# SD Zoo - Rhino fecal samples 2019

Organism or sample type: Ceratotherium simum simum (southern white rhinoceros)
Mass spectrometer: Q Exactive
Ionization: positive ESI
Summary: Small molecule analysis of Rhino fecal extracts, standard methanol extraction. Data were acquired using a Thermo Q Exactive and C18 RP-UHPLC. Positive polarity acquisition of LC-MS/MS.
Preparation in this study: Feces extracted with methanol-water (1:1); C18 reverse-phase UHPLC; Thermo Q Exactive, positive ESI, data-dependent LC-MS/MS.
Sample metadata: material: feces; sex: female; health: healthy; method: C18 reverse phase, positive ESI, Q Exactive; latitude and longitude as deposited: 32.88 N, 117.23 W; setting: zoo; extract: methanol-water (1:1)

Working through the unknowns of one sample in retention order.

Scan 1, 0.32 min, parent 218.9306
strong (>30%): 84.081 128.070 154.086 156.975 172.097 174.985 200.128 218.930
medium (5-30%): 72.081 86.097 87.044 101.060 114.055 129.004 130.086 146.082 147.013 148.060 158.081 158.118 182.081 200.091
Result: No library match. No formula scored well.

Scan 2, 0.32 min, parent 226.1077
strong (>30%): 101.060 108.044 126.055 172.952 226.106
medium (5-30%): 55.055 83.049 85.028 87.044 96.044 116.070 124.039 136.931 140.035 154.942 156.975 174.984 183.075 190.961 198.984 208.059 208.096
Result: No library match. No formula scored well. Low-mass fragments fit 126.055 C6H8NO2+, 108.044 C6H6NO+, 101.060 C5H9O2+, 87.044 C4H7O2+, 55.055 C4H7+.

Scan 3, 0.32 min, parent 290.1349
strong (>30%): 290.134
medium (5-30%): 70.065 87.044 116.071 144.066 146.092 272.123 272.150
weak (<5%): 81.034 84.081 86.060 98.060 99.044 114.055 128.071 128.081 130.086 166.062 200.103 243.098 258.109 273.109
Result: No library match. No formula scored well. Neutral losses: NH3 to 273.109, CH4O to 258.109, C6H10O5 to 128.081. Low-mass fragments fit 146.092 C5H12N3O2+, 144.066 C6H10NO3+, 116.071 C5H10NO2+, 87.044 C4H7O2+, 70.065 C4H8N+.

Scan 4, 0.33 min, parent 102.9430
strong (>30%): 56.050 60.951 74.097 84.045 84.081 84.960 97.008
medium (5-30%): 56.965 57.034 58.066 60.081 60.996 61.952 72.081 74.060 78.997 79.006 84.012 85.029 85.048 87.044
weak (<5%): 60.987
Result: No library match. No formula scored well.

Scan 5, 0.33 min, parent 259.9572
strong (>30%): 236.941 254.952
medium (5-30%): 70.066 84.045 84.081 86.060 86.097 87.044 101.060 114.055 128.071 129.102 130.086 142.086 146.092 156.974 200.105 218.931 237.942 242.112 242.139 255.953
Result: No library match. No formula scored well.

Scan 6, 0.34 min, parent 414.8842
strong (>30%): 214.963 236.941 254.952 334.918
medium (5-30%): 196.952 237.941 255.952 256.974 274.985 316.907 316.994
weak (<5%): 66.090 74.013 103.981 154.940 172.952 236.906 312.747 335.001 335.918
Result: Reads as inorganic or metal-containing ion. (p = 0.80)

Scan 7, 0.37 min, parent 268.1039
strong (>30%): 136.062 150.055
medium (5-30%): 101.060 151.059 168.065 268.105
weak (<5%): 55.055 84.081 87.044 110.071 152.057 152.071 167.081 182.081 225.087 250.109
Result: Likely Adenosine, Nc1ncnc2c1ncn2C1OC(CO)C(O)C1O (C10H13N5O4, [M+H]+). (p = 0.75).
Possible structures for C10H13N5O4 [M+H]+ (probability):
- Adenosine, Nc1ncnc2c1ncn2C1OC(CO)C(O)C1O, p=0.75
- other, p=0.25

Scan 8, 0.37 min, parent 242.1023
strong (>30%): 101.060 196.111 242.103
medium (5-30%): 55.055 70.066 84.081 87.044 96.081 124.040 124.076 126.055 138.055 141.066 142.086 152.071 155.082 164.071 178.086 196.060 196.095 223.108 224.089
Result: C11H16NO5+; most likely C11H15NO5 as [M+H]+. No structure assigned. (p = 0.76)
